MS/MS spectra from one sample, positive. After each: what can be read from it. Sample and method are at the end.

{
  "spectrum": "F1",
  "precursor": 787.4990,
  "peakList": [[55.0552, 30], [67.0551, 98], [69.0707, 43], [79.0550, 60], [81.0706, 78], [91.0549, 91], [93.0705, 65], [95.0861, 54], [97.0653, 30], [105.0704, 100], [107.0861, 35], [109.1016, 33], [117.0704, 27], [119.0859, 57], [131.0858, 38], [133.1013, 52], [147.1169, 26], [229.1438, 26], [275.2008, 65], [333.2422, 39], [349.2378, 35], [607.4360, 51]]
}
Mass differences fit C6H12O6 to 607.4360. Low-mass fragments fit 147.1169 C11H15+, 133.1013 C10H13+, 131.0858 C10H11+, 119.0859 C9H11+, 117.0704 C9H9+, 109.1016 C8H13+, 107.0861 C8H11+, 105.0704 C8H9+, 97.0653 C6H9O+, 95.0861 C7H11+, 93.0705 C7H9+, 91.0549 C7H7+. Collision energy 27.5.

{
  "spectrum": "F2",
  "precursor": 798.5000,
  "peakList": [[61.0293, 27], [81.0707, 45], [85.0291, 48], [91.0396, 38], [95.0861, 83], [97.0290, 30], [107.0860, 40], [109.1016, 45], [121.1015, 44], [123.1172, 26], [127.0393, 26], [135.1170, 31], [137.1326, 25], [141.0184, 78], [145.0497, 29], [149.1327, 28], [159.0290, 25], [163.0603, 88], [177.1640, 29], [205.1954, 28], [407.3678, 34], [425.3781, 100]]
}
Tentatively CC1(C)CCC2(C)C(O)CC3(C)C(=CCC4C5(C)CCC(OC6OC(C(=O)O)C(O)C(O)C6OC6OC(CO)C(O)C(O)C6O)C(C)(C)C5CCC43C)C2C1 or a related isomer (C42H68O13, [M+NH4]+). Likely class: Prenol lipids. (p = 0.52). Collision energy 27.5.
Structure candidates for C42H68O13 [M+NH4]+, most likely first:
- 0.20 Azukisaponin I, CC1(C)CC(O)C2(C)CCC3(C)C(=CCC4C5(C)CCC(OC6OC(C(=O)O)C(O)C(O)C6OC6OC(CO)C(O)C(O)C6O)C(C)(C)C5CCC43C)C2C1
- 0.05 CC1(C)CCC2(C)C(O)CC3(C)C(=CCC4C5(C)CCC(OC6OC(C(=O)O)C(O)C(O)C6OC6OC(CO)C(O)C(O)C6O)C(C)(C)C5CCC43C)C2C1
- 0.03 CC1(C)CCC2(CO)CCC3(C)C(=CCC4C5(C)CCC(OC6OC(C(=O)O)C(O)C(OC7OC(CO)C(O)C(O)C7O)C6O)C(C)(C)C5CCC43C)C2C1 (in silico)
- 0.72 none of these
Assigned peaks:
- 61.0293: C2H5O2+
- 81.0707: C6H9+
- 85.0291: C4H5O2+
- 91.0396: C3H7O3+
- 95.0861: C7H11+
- 97.0290: C5H5O2+
- 107.0860: C8H11+
- 109.1016: C8H13+
- 121.1015: C9H13+
- 123.1172: C9H15+
- 127.0393: C6H7O3+
- 135.1170: C10H15+
- 137.1326: C10H17+
- 141.0184: C6H5O4+
- 145.0497: C6H9O4+
- 149.1327: C11H17+
- 159.0290: C6H7O5+
- 163.0603: C6H11O5+
- 177.1640: C13H21+
- 205.1954: C15H25+
- 407.3678: C30H47+
- 425.3781: C30H49O+

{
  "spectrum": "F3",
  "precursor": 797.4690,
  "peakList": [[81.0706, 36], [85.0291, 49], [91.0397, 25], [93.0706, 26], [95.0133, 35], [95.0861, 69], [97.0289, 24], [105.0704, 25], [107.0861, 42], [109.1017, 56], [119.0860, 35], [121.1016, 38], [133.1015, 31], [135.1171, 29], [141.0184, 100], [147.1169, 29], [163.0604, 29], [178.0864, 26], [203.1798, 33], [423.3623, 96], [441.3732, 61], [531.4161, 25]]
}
Tentatively Soyasaponin III, CC1(C)CC(O)C2(C)CCC3(C)C(=CCC4C5(C)CCC(OC6OC(C(=O)O)C(O)C(O)C6OC6OC(CO)C(O)C(O)C6O)C(C)(CO)C5CCC43C)C2C1 or a related isomer (C42H68O14, [M+H]+). (p = 0.52). Collision energy 27.5.
Structure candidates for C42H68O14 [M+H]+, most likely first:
- 0.29 Soyasaponin III, CC1(C)CC(O)C2(C)CCC3(C)C(=CCC4C5(C)CCC(OC6OC(C(=O)O)C(O)C(O)C6OC6OC(CO)C(O)C(O)C6O)C(C)(CO)C5CCC43C)C2C1
- 0.71 none of these
Assigned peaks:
- 81.0706: C6H9+
- 85.0291: C4H5O2+
- 91.0397: C3H7O3+
- 93.0706: C7H9+
- 95.0133: C5H3O2+
- 95.0861: C7H11+
- 97.0289: C5H5O2+
- 105.0704: C8H9+
- 107.0861: C8H11+
- 109.1017: C8H13+
- 119.0860: C9H11+
- 121.1016: C9H13+
- 133.1015: C10H13+
- 135.1171: C10H15+
- 141.0184: C6H5O4+
- 147.1169: C11H15+
- 163.0604: C6H11O5+
- 203.1798: C15H23+
- 423.3623: C30H47O+
- 441.3732: C30H49O2+

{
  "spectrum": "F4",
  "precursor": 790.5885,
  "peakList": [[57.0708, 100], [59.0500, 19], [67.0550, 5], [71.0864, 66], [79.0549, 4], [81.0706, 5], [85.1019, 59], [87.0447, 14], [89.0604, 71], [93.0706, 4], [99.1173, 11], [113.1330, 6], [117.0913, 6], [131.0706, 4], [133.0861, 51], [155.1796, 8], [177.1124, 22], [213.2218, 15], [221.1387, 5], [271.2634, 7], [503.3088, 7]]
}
Likely formula C39H80O14 ([M+NH4]+, ion C39H84NO14+). Likely class: Organooxygen compounds. (p = 0.87). Collision energy 27.5.
Structure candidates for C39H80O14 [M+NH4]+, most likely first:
- 0.26 CCCCCCCCCCCCCOCCOCCOCCOCCOCCOCCOCCOCCOCCOCCOCCOCCOCCO
- 0.05 CC(C)CCCCCCCCCCOCCOCCOCCOCCOCCOCCOCCOCCOCCOCCOCCOCCOCCO
- 0.69 none of these
Assigned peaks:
- 57.0708: C4H9+
- 59.0500: C3H7O+
- 67.0550: C5H7+
- 71.0864: C5H11+
- 79.0549: C6H7+
- 81.0706: C6H9+
- 85.1019: C6H13+
- 87.0447: C4H7O2+
- 89.0604: C4H9O2+
- 93.0706: C7H9+
- 99.1173: C7H15+
- 113.1330: C8H17+
- 117.0913: C6H13O2+
- 131.0706: C6H11O3+
- 133.0861: C6H13O3+
- 155.1796: C11H23+
- 177.1124: C8H17O4+
- 213.2218: C14H29O+
- 221.1387: C10H21O5+
- 271.2634: C17H35O2+
- 503.3088: C22H47O12+

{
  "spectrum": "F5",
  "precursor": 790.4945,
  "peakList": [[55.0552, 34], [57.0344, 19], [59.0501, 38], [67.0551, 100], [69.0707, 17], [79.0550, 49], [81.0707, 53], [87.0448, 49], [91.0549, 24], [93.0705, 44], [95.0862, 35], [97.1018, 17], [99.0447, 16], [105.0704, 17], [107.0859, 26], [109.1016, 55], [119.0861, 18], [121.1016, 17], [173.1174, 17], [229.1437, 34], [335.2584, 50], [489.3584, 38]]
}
Low-mass fragments fit 173.1174 C9H17O3+, 121.1016 C9H13+, 119.0861 C9H11+, 109.1016 C8H13+, 107.0859 C8H11+, 105.0704 C8H9+, 99.0447 C5H7O2+, 97.1018 C7H13+, 95.0862 C7H11+, 93.0705 C7H9+, 91.0549 C7H7+. Collision energy 27.5.

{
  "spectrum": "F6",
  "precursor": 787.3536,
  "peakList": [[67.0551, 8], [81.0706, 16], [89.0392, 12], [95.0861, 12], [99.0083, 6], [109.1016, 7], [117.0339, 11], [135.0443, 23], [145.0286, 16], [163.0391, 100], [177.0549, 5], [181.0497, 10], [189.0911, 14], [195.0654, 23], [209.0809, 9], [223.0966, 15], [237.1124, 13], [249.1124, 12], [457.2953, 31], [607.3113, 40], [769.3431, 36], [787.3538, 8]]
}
Tentative composition C41H55O15+. (p = 0.63). Collision energy 27.5.
Assigned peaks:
- 67.0551: C5H7+
- 81.0706: C6H9+
- 89.0392: C7H5+
- 95.0861: C7H11+
- 99.0083: C4H3O3+
- 109.1016: C8H13+
- 117.0339: C8H5O+
- 135.0443: C8H7O2+
- 145.0286: C9H5O2+
- 163.0391: C9H7O3+
- 177.0549: C10H9O3+
- 181.0497: C9H9O4+
- 189.0911: C12H13O2+
- 195.0654: C10H11O4+
- 209.0809: C11H13O4+
- 223.0966: C12H15O4+
- 237.1124: C13H17O4+
- 249.1124: C14H17O4+
- 457.2953: C28H41O5+
- 607.3113: C32H47O11+
- 769.3431: C41H53O14+
- 787.3538: precursor

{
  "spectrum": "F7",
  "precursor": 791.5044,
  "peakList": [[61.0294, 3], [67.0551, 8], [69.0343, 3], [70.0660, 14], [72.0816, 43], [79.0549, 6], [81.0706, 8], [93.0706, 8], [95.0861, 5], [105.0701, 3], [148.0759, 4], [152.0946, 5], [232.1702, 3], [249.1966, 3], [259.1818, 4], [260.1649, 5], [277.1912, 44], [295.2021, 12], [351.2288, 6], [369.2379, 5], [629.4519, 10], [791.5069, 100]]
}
Mass differences fit C6H10O5 to 629.4519. Low-mass fragments fit 105.0701 C8H9+, 95.0861 C7H11+, 93.0706 C7H9+. Collision energy 27.5.

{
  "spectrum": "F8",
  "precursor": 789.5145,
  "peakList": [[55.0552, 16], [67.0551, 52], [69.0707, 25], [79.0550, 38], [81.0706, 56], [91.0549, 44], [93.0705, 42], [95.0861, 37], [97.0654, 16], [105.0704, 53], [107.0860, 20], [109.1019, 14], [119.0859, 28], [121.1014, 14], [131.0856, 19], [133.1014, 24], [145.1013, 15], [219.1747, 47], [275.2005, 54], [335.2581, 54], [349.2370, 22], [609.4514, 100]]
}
Mass differences fit C6H12O6 to 609.4514. Low-mass fragments fit 145.1013 C11H13+, 133.1014 C10H13+, 131.0856 C10H11+, 121.1014 C9H13+, 119.0859 C9H11+, 109.1019 C8H13+, 107.0860 C8H11+, 105.0704 C8H9+, 97.0654 C6H9O+, 95.0861 C7H11+, 93.0705 C7H9+, 91.0549 C7H7+. Collision energy 27.5.

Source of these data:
Organism listed for the study: Pterocarpus macrocarpus
Acquired on: Q Exactive
Study: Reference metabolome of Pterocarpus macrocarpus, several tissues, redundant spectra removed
